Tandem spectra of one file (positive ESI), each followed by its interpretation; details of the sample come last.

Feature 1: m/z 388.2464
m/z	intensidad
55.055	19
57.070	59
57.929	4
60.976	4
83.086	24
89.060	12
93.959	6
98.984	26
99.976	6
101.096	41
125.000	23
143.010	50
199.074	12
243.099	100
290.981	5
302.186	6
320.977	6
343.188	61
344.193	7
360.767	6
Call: Assigned ions: 343.188 C14H32O7P+, 243.099 C8H20O6P+, 143.010 C2H8O5P+, 57.070 C4H9+. Likely formula C16H35O7P ([M+NH4]+, ion C16H39NO7P+). Elutes at 4.7 min.

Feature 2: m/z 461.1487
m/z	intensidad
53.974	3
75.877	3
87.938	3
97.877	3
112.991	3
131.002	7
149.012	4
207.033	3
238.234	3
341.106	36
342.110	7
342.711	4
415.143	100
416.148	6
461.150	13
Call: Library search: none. Tentative formulas, best first: C21H25N4O6S+, score 0.27; C23H26ClN2O6+, score 0.09. Precursor loses CH2O2 to 415.143. Elutes at 4.0 min.

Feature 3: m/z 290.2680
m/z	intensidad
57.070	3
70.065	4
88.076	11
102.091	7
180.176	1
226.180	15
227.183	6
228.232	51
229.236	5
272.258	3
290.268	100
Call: Main product ions: 228.232 C14H30NO+, 88.076 C4H10NO+. [M+H]+ of C16H35NO3; a weak lead is 2-[decyl-[2-(2-hydroxyethoxy)ethyl]amino]ethanol, CCCCCCCCCCN(CCO)CCOCCO or something close to it. Likely class: Organonitrogen compounds. Elutes at 4.3 min.
Ranked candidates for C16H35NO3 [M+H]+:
  2-[decyl-[2-(2-hydroxyethoxy)ethyl]amino]ethanol, CCCCCCCCCCN(CCO)CCOCCO: 0.66
  not listed: 0.34

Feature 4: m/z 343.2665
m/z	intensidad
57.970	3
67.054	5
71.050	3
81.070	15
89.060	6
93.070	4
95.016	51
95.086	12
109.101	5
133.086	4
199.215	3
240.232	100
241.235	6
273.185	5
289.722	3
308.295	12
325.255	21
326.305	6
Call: Tentative composition C19H36NO4+. The selected precursor is its M+1 isotope peak. Elutes at 5.1 min.

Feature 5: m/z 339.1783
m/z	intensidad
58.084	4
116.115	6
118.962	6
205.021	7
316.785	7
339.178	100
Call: Composition C16H28NaO6+; not identified further. Another ion of the same compound would help confirm this. Elutes at 4.8 min.

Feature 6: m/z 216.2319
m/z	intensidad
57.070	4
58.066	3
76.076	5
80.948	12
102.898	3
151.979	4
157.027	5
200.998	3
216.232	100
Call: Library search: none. No confident formula. Low-mass fragments fit 76.076 C3H10NO+, 58.066 C3H8N+, 57.070 C4H9+. Elutes at 4.4 min.

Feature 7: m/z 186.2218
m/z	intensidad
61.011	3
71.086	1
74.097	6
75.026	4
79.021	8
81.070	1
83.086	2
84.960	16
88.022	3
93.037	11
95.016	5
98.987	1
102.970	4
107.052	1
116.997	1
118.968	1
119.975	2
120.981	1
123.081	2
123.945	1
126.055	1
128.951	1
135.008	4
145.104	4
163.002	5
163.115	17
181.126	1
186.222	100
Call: Tentative composition C12H28N+. The call may need more than this one scan. Elutes at 3.4 min.

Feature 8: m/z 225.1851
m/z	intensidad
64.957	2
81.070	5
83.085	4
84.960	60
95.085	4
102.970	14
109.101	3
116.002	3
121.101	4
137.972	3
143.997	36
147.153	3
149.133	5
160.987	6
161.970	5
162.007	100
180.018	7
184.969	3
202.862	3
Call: Tentative composition C14H25O2+. The call may need more than this one scan. Much of the strong signal is not assigned to this ion. Elutes at 4.5 min.

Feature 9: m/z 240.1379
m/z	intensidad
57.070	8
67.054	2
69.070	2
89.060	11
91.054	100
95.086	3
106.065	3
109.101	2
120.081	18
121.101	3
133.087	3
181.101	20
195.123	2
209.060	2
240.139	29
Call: Fragments: 181.101 C14H13+, 120.081 C8H10N+, 91.054 C7H7+. [M+H]+ of C16H17NO; best candidate, uncertain: N,N-dibenzylacetamide, CC(=O)N(Cc1ccccc1)Cc1ccccc1. Likely class: Benzene and substituted derivatives. Elutes at 5.0 min.
Ranked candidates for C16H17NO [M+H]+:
  N,N-dibenzylacetamide, CC(=O)N(Cc1ccccc1)Cc1ccccc1: 0.58
  not listed: 0.42

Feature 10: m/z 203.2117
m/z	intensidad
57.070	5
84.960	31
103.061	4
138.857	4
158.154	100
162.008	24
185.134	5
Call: Tentative composition C11H27N2O+. Elutes at 4.4 min.

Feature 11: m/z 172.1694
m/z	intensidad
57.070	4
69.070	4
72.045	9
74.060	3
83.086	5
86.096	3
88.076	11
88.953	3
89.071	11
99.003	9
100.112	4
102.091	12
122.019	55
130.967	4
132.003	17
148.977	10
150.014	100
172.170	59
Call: Fragment formulas: 102.091 C5H12NO+, 88.076 C4H10NO+, 83.086 C6H11+, 72.045 C3H6NO+. Composition C10H22NO+; not identified further. Much of the strong signal is not assigned to this ion. Elutes at 5.0 min.

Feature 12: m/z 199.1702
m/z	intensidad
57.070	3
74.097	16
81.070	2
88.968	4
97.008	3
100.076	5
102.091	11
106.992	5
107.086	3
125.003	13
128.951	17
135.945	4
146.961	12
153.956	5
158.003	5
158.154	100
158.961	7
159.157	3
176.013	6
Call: Likely formula C12H22O2 ([M+H]+, ion C12H23O2+). Much of the strong signal is not assigned to this ion. Elutes at 4.8 min.

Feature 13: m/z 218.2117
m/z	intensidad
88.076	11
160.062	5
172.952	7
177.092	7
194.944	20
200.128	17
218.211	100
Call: Tentative composition C12H28NO2+. Elutes at 2.3 min.

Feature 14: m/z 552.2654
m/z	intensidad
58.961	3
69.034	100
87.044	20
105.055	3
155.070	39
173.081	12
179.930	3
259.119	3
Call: Main product ions: 173.081 C8H13O4+, 155.070 C8H11O3+, 87.044 C4H7O2+, 69.034 C4H5O+. Likely CC(O)CC(=O)OC(C)CC(=O)OC(C)CC(=O)OC(C)CC(=O)OC(C)CC(=O)OC(C)CC(=O)O (C24H38O13, [M+NH4]+). Likely class: Carboxylic acids and derivatives. Elutes at 4.7 min.
Ranked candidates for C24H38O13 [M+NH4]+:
  CC(O)CC(=O)OC(C)CC(=O)OC(C)CC(=O)OC(C)CC(=O)OC(C)CC(=O)OC(C)CC(=O)O: 0.79
  not listed: 0.21

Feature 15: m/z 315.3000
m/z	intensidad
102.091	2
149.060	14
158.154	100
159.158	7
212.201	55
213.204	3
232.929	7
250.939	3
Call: Fragment formulas: 212.201 C13H26NO+, 158.154 C9H20NO+. Tentative composition C18H39N2O2+. Elutes at 4.2 min.

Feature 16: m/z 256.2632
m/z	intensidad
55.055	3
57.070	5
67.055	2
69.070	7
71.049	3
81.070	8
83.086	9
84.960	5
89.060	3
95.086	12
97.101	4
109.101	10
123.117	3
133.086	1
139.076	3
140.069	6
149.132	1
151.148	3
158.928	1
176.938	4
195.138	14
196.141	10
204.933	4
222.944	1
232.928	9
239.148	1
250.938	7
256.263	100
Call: Tentative composition C16H34NO+. The call may need more than this one scan. Elutes at 4.8 min.

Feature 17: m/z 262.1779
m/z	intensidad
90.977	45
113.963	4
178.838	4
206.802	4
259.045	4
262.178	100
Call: Tentative composition C16H24NO2+. This scan alone may not settle the call. Elutes at 4.8 min.

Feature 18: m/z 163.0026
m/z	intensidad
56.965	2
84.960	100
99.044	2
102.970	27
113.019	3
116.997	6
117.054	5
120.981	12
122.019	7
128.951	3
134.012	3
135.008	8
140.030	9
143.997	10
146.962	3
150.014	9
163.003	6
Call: Reads as inorganic or metal-containing ion. Elutes at 0.4 min.

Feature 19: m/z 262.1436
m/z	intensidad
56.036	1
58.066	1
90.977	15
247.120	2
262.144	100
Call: Composition C15H20NO3+; not identified further. This scan alone may not settle the call. Elutes at 5.1 min.

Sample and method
Sample: blank injection
